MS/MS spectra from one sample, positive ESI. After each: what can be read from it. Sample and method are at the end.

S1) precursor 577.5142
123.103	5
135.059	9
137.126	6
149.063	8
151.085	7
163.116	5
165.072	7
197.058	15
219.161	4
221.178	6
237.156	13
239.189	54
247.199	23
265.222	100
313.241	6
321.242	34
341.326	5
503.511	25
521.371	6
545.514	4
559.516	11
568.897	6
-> Tentative composition C37H69O4+. A better scan would help confirm this. Retention time: 64.8 min.

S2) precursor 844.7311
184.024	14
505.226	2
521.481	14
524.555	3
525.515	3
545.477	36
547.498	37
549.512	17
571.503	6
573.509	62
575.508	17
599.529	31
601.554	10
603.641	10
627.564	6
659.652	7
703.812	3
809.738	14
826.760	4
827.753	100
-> The ion is C53H98NO6+. A better scan would help confirm this. Retention time: 65.0 min.

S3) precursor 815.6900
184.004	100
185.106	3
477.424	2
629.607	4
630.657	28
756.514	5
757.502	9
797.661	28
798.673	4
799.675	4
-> Tentative composition C47H96N2O6P+. A better scan would help confirm this. Retention time: 65.0 min.

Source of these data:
Species: Homo sapiens
Mass spectrometer: LTQ Orbitrap Velos
Preparation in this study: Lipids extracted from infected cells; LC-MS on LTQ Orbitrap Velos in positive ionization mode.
Time: 0 h post-infection
Dose: MOI 5
Material: cells
Strain: 2B4
Treatment: icSARS-CoV delta ORF6 mutant infection
Method: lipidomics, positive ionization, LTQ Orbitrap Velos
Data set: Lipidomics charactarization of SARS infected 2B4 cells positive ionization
